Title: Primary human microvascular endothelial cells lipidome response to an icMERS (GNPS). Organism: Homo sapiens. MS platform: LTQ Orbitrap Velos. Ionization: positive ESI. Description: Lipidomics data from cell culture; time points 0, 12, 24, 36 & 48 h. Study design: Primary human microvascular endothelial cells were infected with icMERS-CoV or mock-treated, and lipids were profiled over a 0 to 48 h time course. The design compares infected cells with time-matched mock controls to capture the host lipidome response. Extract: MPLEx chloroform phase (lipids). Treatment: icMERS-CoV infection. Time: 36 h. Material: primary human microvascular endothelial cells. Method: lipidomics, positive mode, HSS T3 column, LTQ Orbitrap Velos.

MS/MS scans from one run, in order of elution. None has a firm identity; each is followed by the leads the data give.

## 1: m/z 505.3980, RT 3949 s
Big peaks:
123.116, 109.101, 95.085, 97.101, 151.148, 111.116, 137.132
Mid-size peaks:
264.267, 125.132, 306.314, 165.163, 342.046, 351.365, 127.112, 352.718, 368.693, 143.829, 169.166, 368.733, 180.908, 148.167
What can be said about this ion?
Fragments with one fitting formula: 165.163 C12H21+, 151.148 C11H19+, 137.132 C10H17+, 127.112 C8H15O+, 125.132 C9H17+, 123.116 C9H15+, 111.116 C8H15+, 109.101 C8H13+, 97.101 C7H13+, 95.085 C7H11+.

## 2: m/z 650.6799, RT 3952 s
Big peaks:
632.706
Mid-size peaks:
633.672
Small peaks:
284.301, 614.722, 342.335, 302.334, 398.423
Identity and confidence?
Reads as inorganic or metal-containing ion.

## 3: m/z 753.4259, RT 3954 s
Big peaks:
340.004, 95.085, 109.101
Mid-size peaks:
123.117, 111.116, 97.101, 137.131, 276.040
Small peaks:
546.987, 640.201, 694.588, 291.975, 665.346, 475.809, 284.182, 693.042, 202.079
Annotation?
Fragments with one fitting formula: 123.117 C9H15+, 111.116 C8H15+, 109.101 C8H13+, 97.101 C7H13+, 95.085 C7H11+.

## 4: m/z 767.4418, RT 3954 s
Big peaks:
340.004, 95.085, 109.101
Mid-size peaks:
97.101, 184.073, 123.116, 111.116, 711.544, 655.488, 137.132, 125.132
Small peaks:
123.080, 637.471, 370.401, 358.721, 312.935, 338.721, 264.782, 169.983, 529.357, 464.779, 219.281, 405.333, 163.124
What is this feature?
Fragments with one fitting formula: 137.132 C10H17+, 125.132 C9H17+, 123.116 C9H15+, 123.080 C8H11O+, 111.116 C8H15+, 109.101 C8H13+, 97.101 C7H13+, 95.085 C7H11+.

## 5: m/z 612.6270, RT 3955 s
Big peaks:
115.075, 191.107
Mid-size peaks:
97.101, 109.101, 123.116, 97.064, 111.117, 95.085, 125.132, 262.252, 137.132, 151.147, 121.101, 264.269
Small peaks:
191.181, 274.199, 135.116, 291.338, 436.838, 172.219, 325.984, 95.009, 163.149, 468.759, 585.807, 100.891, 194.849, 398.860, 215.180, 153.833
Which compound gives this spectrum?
Fragments with one fitting formula: 151.147 C11H19+, 137.132 C10H17+, 125.132 C9H17+, 123.116 C9H15+, 121.101 C9H13+, 115.075 C6H11O2+, 111.117 C8H15+, 109.101 C8H13+, 97.101 C7H13+, 95.085 C7H11+.

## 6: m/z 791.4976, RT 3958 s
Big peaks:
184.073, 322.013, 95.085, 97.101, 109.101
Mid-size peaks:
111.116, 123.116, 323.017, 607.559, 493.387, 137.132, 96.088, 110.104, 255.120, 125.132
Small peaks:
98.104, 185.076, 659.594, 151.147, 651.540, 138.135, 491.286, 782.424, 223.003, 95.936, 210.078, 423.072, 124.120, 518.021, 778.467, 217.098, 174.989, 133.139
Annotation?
Fragments with one fitting formula: 151.147 C11H19+, 137.132 C10H17+, 125.132 C9H17+, 123.116 C9H15+, 111.116 C8H15+, 109.101 C8H13+, 97.101 C7H13+, 95.085 C7H11+.

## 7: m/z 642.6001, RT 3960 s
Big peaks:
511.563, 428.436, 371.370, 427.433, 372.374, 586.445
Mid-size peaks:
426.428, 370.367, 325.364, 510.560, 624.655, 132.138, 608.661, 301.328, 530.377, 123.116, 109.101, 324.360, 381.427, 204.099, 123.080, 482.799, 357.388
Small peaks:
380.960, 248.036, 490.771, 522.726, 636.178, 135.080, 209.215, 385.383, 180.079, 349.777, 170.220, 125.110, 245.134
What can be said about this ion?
Fragments with one fitting formula: 132.138 C7H18NO+, 123.116 C9H15+, 109.101 C8H13+.

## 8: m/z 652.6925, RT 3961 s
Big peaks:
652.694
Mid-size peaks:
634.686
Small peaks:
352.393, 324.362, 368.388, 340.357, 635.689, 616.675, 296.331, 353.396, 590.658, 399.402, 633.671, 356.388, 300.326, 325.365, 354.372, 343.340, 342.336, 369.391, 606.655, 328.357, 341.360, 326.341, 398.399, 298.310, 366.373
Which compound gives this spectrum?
No confident match or formula.

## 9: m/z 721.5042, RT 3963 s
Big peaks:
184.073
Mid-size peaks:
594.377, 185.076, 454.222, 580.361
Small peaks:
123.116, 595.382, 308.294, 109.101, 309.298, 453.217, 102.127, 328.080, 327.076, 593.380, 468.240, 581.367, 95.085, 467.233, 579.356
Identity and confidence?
Fragments with one fitting formula: 123.116 C9H15+, 109.101 C8H13+.

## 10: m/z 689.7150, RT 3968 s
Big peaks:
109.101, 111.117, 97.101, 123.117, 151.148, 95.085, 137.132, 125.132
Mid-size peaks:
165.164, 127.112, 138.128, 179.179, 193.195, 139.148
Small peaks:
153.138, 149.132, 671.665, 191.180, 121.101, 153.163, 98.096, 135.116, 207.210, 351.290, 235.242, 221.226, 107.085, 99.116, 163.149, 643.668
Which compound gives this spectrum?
Fragments with one fitting formula: 165.164 C12H21+, 153.138 C9H17N2+, 151.148 C11H19+, 139.148 C10H19+, 138.128 C9H16N+, 137.132 C10H17+, 127.112 C8H15O+, 125.132 C9H17+, 123.117 C9H15+, 111.117 C8H15+, 109.101 C8H13+, 97.101 C7H13+, 95.085 C7H11+.

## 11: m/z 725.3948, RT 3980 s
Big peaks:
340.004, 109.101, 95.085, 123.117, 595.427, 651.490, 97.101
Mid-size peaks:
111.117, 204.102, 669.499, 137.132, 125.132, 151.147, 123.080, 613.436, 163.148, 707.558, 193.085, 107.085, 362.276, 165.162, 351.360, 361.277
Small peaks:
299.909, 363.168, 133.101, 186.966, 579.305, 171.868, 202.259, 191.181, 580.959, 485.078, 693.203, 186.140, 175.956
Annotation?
Fragments with one fitting formula: 163.148 C12H19+, 151.147 C11H19+, 137.132 C10H17+, 133.101 C10H13+, 125.132 C9H17+, 123.117 C9H15+, 123.080 C8H11O+, 111.117 C8H15+, 109.101 C8H13+, 107.085 C8H11+, 97.101 C7H13+, 95.085 C7H11+.

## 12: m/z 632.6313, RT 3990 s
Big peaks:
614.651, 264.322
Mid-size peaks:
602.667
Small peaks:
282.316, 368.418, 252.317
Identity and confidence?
Reads as inorganic or metal-containing ion.

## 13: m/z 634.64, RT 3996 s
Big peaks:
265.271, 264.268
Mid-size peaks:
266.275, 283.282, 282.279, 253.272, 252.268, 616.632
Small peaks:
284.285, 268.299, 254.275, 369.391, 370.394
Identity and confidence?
Ion formula probably C42H82NO2+. The selected precursor is its M+2 isotope peak.

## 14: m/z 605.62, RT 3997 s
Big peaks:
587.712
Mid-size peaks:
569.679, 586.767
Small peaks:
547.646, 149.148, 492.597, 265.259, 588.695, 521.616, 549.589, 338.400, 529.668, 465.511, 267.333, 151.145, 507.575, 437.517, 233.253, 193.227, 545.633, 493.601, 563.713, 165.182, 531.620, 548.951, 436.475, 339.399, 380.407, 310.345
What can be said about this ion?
Reads as inorganic or metal-containing ion.

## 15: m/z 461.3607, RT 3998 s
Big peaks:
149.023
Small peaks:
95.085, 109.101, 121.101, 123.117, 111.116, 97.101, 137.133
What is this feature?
Fragments with one fitting formula: 109.101 C8H13+, 95.085 C7H11+.
